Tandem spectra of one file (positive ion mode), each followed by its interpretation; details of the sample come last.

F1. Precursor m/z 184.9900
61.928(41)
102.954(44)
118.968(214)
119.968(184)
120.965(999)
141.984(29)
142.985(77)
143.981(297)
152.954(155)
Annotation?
Reads as inorganic or metal-containing ion. Confidence 0.80. RT 3.2 min.

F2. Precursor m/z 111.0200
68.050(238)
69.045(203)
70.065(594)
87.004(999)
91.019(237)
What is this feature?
No confident formula. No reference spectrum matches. RT 2.9 min.

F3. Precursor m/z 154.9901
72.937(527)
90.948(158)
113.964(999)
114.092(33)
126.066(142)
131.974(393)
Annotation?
Reads as inorganic or metal-containing ion. Confidence 0.80. RT 3.0 min.

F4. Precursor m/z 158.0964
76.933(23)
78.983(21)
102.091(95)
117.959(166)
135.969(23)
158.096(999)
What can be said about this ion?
Reads as inorganic or metal-containing ion. This scan alone may not settle the call. Confidence 0.78. RT 3.2 min.

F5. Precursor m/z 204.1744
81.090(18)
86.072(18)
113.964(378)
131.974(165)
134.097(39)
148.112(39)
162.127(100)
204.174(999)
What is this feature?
Ion formula probably C14H22N+. This scan alone may not settle the call. RT 3.0 min.

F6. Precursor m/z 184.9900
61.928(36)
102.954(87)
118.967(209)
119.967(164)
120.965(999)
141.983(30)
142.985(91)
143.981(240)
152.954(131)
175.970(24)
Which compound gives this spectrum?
Reads as inorganic or metal-containing ion. Confidence 0.80. RT 3.4 min.

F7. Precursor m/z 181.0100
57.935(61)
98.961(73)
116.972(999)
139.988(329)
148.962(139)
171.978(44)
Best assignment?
Reads as inorganic or metal-containing ion. Confidence 0.80. RT 3.3 min.

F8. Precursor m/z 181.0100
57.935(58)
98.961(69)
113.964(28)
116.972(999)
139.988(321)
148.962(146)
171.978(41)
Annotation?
Reads as inorganic or metal-containing ion. Confidence 0.80. RT 3.1 min.

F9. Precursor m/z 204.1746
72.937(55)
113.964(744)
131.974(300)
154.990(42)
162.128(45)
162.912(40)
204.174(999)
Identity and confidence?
Ion formula probably C14H22N+. This scan alone may not settle the call. RT 3.4 min.

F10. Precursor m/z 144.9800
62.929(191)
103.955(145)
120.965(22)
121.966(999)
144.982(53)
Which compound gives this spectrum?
Reads as inorganic or metal-containing ion. This scan alone may not settle the call. Confidence 0.78. RT 3.4 min.

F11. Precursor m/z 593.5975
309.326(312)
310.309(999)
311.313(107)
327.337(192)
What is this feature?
[M+H]+ of C38H76N2O2; a weak lead is CCCCCCCCCCCCCCCCCC(=O)NCCNC(=O)CCCCCCCCCCCCCCCCC or something close to it. Likely class: Fatty Acyls. Confidence 0.52. RT 3.5 min.
Annotated peaks: 309.326 = C20H41N2+; 310.309 = C20H40NO+; 327.337 = C20H43N2O+
Candidates for C38H76N2O2 [M+H]+, with the chance of each: CCCCCCCCCCCCCCCCCC(=O)NCCNC(=O)CCCCCCCCCCCCCCCCC, p=49%; other, p=51%

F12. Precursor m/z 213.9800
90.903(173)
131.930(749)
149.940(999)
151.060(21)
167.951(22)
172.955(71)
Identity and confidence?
Reads as inorganic or metal-containing ion. Confidence 0.80. RT 3.0 min.

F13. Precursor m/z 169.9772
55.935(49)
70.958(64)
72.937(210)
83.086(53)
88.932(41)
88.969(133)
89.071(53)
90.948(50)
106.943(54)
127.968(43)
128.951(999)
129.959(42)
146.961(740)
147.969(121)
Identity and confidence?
Reads as inorganic or metal-containing ion. Confidence 0.80. RT 3.2 min.

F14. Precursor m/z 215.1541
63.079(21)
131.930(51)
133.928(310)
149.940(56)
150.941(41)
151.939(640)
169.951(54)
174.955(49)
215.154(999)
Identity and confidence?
Reads as inorganic or metal-containing ion. Confidence 0.80. RT 3.1 min.

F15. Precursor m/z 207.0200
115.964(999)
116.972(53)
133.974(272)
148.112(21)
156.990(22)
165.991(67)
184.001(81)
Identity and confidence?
Reads as inorganic or metal-containing ion. This scan alone may not settle the call. Confidence 0.78. RT 3.5 min.

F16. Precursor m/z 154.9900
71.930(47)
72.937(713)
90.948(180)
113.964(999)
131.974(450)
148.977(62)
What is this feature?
Reads as inorganic or metal-containing ion. Confidence 0.80. RT 3.4 min.

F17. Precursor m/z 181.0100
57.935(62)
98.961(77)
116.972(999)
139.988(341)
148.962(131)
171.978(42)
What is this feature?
Reads as inorganic or metal-containing ion. Confidence 0.80. RT 3.7 min.

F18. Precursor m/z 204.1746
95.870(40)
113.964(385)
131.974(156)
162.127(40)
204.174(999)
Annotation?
Ion formula probably C14H22N+. This scan alone may not settle the call. RT 3.5 min.

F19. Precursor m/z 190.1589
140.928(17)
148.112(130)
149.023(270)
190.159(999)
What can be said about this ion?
Ion C13H20N+, likely [M+H]+ of C13H19N; structure open. RT 3.3 min.

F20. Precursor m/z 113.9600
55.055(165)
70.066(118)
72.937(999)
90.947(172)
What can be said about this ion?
Reads as inorganic or metal-containing ion. Confidence 0.80. RT 3.2 min.

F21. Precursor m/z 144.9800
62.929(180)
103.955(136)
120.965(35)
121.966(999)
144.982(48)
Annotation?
Reads as inorganic or metal-containing ion. This scan alone may not settle the call. Confidence 0.78. RT 3.7 min.

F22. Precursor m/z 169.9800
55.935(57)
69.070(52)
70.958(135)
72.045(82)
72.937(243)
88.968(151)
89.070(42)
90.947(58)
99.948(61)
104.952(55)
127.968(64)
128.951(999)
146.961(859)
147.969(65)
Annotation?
Reads as inorganic or metal-containing ion. Confidence 0.80. RT 3.6 min.

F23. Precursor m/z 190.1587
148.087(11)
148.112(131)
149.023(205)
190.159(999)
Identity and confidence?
Ion formula C13H20N+; adduct and structure open. RT 2.9 min.

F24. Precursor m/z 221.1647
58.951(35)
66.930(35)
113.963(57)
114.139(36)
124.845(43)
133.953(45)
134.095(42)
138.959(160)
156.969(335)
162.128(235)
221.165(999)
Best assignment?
Reads as inorganic or metal-containing ion. This scan alone may not settle the call. Confidence 0.78. RT 3.1 min.

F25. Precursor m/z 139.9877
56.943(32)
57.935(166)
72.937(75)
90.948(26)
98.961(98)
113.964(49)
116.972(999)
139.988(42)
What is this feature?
Reads as inorganic or metal-containing ion. Confidence 0.80. RT 3.1 min.

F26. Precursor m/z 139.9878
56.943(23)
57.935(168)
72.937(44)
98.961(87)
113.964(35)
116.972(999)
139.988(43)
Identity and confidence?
Reads as inorganic or metal-containing ion. Confidence 0.80. RT 3.2 min.

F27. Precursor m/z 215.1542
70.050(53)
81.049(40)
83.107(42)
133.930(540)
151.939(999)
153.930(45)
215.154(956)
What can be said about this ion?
Reads as inorganic or metal-containing ion. This scan alone may not settle the call. Confidence 0.78. RT 3.2 min.

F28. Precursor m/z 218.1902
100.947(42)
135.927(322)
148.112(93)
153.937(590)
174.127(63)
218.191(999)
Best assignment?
Ion formula probably C15H24N+. This scan alone may not settle the call. RT 3.0 min.

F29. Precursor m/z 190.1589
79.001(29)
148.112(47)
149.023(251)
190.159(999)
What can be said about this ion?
Ion formula probably C13H20N+. This scan alone may not settle the call. RT 3.4 min.

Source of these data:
MS platform: Q Exactive
This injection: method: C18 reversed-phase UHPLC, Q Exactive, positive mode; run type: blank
Data set: SEED - Rat Cecum
Tags: SEED, CMI, rat, cecum
Accession: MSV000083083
